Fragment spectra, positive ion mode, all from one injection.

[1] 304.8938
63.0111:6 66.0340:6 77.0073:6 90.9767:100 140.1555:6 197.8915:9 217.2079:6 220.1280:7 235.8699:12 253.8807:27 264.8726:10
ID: Likely inorganic or metal-containing ion. (p = 0.80). Retention 0.2 min.

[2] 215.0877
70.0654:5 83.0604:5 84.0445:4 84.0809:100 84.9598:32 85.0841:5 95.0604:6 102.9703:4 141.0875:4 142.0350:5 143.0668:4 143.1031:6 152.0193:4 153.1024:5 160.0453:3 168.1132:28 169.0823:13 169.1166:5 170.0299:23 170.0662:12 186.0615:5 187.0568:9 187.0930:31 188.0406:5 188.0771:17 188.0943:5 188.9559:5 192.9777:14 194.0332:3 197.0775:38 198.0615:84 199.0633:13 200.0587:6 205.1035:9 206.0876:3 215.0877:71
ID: Losses from the precursor: NH3 to 198.0615, H2O to 197.0775, CO to 187.0930, C2H7N to 170.0299. Retention 0.2 min.

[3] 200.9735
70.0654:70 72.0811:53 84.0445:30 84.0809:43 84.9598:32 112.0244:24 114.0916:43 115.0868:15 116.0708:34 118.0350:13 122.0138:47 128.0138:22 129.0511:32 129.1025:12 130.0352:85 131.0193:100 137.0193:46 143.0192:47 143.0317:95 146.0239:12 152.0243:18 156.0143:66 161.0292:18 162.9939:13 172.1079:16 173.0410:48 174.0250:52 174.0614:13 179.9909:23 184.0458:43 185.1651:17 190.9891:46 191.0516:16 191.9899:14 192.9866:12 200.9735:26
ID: Probably not a sample metabolite as such: calcium adduct ion, CaC8H3NO3+. This scan alone may not settle the call. (p = 0.91). Retention 0.2 min.

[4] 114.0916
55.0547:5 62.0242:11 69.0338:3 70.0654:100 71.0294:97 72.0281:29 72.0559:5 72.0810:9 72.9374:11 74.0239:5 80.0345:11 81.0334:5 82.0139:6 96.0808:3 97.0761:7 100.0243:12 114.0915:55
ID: Likely formula C6H11NO ([M+H]+, ion C6H12NO+). Retention 0.2 min.

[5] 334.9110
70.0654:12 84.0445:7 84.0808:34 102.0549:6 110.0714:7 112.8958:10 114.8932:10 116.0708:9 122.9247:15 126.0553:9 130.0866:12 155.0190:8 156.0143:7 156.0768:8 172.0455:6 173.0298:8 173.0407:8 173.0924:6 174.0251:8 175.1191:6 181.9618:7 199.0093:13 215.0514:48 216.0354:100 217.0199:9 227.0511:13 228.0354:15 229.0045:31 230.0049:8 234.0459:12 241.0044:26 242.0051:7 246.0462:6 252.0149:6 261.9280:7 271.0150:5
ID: Likely inorganic or metal-containing ion. This scan alone may not settle the call. (p = 0.67). Retention 0.2 min.

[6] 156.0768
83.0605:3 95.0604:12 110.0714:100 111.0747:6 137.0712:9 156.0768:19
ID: [M+H]+ of C6H9N3O2, probably histidine, NC(Cc1c[nH]cn1)C(=O)O. Class: Carboxylic acids and derivatives. (p = 0.83). Retention 0.3 min.
Peak formulas, by exact mass: 95.0604: C5H7N2+ loss of CH3NO2; 110.0714: C5H8N3+ histidine immonium; 156.0768: precursor
Possible structures for C6H9N3O2 [M+H]+ (probability): 0.83 histidine, NC(Cc1c[nH]cn1)C(=O)O; 0.17 not listed

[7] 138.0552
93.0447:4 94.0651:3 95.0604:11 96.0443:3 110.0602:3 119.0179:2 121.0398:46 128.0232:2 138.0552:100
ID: Tentative composition C7H8NO2+. Retention 0.3 min.

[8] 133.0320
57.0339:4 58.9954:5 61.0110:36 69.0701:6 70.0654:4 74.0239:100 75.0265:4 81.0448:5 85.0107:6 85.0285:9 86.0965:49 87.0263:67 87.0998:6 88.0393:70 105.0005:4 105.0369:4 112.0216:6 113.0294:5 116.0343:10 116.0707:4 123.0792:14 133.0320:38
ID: Losses from the precursor: CH2O2 to 87.0263. Fragments with one fitting formula: 85.0285 C4H5O2+, 69.0701 C5H9+. Retention 0.3 min.

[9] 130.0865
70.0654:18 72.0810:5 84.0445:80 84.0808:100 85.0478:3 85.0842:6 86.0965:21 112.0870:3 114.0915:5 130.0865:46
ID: Tentatively Pipecolic acid, O=C(O)C1CCCCN1 (C6H11NO2, [M+H]+). (p = 0.68). Retention 0.3 min.
Peak formulas, by exact mass: 70.0654: C4H8N+ loss of C2H4O2; 72.0810: C4H10N+ loss of C2H2O2; 84.0445: C4H6NO+ loss of C2H6O; 84.0808: C5H10N+ loss of CH2O2; 86.0965: C5H12N+ loss of CO2; 130.0865: precursor
Possible structures for C6H11NO2 [M+H]+ (probability): 0.68 Pipecolic acid, O=C(O)C1CCCCN1; 0.32 not listed

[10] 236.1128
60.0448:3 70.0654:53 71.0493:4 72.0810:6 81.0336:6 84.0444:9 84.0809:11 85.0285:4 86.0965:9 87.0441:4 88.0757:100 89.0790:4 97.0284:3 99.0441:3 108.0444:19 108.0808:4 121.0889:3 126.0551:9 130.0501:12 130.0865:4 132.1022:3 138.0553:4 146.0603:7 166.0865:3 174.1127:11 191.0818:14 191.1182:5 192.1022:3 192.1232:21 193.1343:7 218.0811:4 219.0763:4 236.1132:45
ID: Likely formula C9H17NO6 ([M+H]+, ion C9H18NO6+). This scan alone may not settle the call. (p = 0.79). Retention 0.3 min.
Peak formulas, by exact mass: 70.0654: C4H8N+; 72.0810: C4H10N+; 81.0336: C5H5O+; 84.0444: C4H6NO+; 84.0809: C5H10N+; 86.0965: C5H12N+; 87.0441: C4H7O2+; 88.0757: C4H10NO+; 108.0444: C6H6NO+; 126.0551: C6H8NO2+; 130.0501: C5H8NO3+; 130.0865: C6H12NO2+; 146.0603: C9H8NO+ loss of H10O5; 174.1127: C8H16NO3+ loss of CH2O3; 192.1232: C8H18NO4+ loss of CO2; 236.1132: precursor

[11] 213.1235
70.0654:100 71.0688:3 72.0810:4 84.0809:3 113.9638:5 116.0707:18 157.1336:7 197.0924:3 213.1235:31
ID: [M+H]+ of C10H16N2O3; probably Pro-Pro, O=C(O)C1CCCN1C(=O)C1CCCN1 or a near isomer. (p = 0.71). Retention 0.4 min.
Peak formulas, by exact mass: 70.0654: C4H8N+; 72.0810: C4H10N+; 116.0707: C5H10NO2+ loss of C5H7NO; 157.1336: C8H17N2O+ loss of C2O2; 213.1235: precursor
Possible structures for C10H16N2O3 [M+H]+ (probability): 0.71 Pro-Pro, O=C(O)C1CCCN1C(=O)C1CCCN1; 0.29 not listed

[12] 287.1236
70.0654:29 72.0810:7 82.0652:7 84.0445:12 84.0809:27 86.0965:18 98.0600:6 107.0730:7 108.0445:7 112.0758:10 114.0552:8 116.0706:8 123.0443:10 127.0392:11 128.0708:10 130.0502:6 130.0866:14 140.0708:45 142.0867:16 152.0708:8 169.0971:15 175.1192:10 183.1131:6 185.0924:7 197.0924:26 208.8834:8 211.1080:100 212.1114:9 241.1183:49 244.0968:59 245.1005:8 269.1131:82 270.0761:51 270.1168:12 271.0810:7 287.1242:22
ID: Likely formula C12H18N2O6 ([M+H]+, ion C12H19N2O6+). (p = 0.79). Retention 0.4 min.
Peak formulas, by exact mass: 70.0654: C4H8N+; 72.0810: C4H10N+; 82.0652: C5H8N+; 84.0445: C4H6NO+; 84.0809: C5H10N+; 86.0965: C5H12N+; 98.0600: C5H8NO+; 108.0445: C6H6NO+; 112.0758: C6H10NO+; 114.0552: C5H8NO2+; 116.0706: C5H10NO2+; 123.0443: C7H7O2+; 127.0392: C6H7O3+; 128.0708: C6H10NO2+; 130.0502: C5H8NO3+; 130.0866: C6H12NO2+; 140.0708: C7H10NO2+; 142.0867: C7H12NO2+; 152.0708: C8H10NO2+; 169.0971: C8H13N2O2+; 183.1131: C9H15N2O2+; 185.0924: C8H13N2O3+; 197.0924: C9H13N2O3+ loss of C3H6O3; 211.1080: C10H15N2O3+ loss of C2H4O3; 241.1183: C11H17N2O4+ loss of CH2O2; 269.1131: C12H17N2O5+ loss of H2O; 287.1242: precursor

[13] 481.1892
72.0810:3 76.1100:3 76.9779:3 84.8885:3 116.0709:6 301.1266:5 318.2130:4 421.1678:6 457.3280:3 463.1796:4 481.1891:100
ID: Tentative composition C18H34NaO13+. Another ion of the same compound would help confirm this. Retention 0.5 min.

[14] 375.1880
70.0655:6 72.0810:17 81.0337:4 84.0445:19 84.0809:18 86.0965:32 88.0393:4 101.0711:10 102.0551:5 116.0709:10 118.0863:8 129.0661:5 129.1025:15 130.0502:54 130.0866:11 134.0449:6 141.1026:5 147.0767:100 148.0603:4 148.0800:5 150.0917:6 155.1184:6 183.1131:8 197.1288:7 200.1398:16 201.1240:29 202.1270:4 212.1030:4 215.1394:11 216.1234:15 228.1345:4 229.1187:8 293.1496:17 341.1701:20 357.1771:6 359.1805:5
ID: [M+H]+ of C15H26N4O7; a weak lead is Leu-Asp-Gln, CC(C)CC(N)C(=O)NC(CC(=O)O)C(=O)NC(CCC(N)=O)C(=O)O or something close to it. Class: Polypeptides. (p = 0.52). Retention 0.5 min.
Peak formulas, by exact mass: 70.0655: C4H8N+; 72.0810: C4H10N+; 81.0337: C5H5O+; 84.0445: C4H6NO+; 84.0809: C5H10N+; 86.0965: C5H12N+; 88.0393: C3H6NO2+; 101.0711: C4H9N2O+; 102.0551: C4H8NO2+; 116.0709: C5H10NO2+; 118.0863: C5H12NO2+; 129.0661: C5H9N2O2+; 129.1025: C6H13N2O+; 130.0502: C5H8NO3+; 130.0866: C6H12NO2+; 134.0449: C4H8NO4+; 141.1026: C7H13N2O+; 147.0767: C5H11N2O3+; 148.0603: C5H10NO4+; 150.0917: C9H12NO+; 155.1184: C8H15N2O+; 183.1131: C9H15N2O2+; 197.1288: C10H17N2O2+; 200.1398: C9H18N3O2+; 201.1240: C9H17N2O3+; 212.1030: C9H14N3O3+; 215.1394: C10H19N2O3+; 216.1234: C10H18NO4+; 229.1187: C10H17N2O4+; 357.1771: C15H25N4O6+ loss of H2O
Possible structures for C15H26N4O7 [M+H]+ (probability): 0.16 Leu-Asp-Gln, CC(C)CC(N)C(=O)NC(CC(=O)O)C(=O)NC(CCC(N)=O)C(=O)O; 0.84 not listed

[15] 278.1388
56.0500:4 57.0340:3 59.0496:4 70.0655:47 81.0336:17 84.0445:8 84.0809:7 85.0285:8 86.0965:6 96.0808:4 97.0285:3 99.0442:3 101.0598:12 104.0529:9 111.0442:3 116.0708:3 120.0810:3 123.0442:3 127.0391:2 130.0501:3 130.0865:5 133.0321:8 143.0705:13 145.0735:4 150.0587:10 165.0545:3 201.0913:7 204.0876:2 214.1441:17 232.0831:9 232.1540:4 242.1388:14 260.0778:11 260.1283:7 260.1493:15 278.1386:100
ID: Tentative composition C15H20NO4+. (p = 0.56). Retention 0.5 min.
Peak formulas, by exact mass: 56.0500: C3H6N+; 57.0340: C3H5O+; 59.0496: C3H7O+; 70.0655: C4H8N+; 81.0336: C5H5O+; 84.0445: C4H6NO+; 84.0809: C5H10N+; 85.0285: C4H5O2+; 86.0965: C5H12N+; 96.0808: C6H10N+; 97.0285: C5H5O2+; 99.0442: C5H7O2+; 101.0598: C5H9O2+; 111.0442: C6H7O2+; 116.0708: C5H10NO2+; 120.0810: C8H10N+; 123.0442: C7H7O2+; 127.0391: C6H7O3+; 130.0501: C5H8NO3+; 130.0865: C6H12NO2+; 143.0705: C7H11O3+; 165.0545: C9H9O3+; 201.0913: C13H13O2+ loss of C2H7NO2; 260.1283: C15H18NO3+ loss of H2O; 278.1386: precursor

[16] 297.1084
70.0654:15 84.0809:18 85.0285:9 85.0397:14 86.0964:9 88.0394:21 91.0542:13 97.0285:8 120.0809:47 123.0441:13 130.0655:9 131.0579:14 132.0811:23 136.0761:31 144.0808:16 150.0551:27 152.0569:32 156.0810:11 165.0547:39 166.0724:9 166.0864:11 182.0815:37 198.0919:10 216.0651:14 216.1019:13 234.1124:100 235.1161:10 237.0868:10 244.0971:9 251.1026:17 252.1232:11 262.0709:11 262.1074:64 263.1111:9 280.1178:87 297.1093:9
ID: Likely formula C13H16N2O6 ([M+H]+, ion C13H17N2O6+). (p = 0.96). Retention 0.5 min.
Peak formulas, by exact mass: 70.0654: C4H8N+; 84.0809: C5H10N+; 85.0285: C4H5O2+; 85.0397: C3H5N2O+; 86.0964: C5H12N+; 88.0394: C3H6NO2+; 91.0542: C7H7+; 97.0285: C5H5O2+; 120.0809: C8H10N+; 123.0441: C7H7O2+; 130.0655: C9H8N+; 132.0811: C9H10N+; 136.0761: C8H10NO+; 144.0808: C10H10N+; 150.0551: C8H8NO2+; 156.0810: C11H10N+; 165.0547: C9H9O3+; 166.0864: C9H12NO2+; 182.0815: C9H12NO3+; 216.0651: C12H10NO3+ loss of CH7NO3; 237.0868: C11H13N2O4+ loss of C2H4O2; 251.1026: C12H15N2O4+ loss of CH2O2; 262.0709: C13H12NO5+ loss of H2O + NH3; 297.1093: precursor
Possible structures for C13H16N2O6 [M+H]+ (probability): 0.28 Aspartyltyrosine, NC(CC(=O)O)C(=O)NC(Cc1ccc(O)cc1)C(=O)O; 0.72 not listed
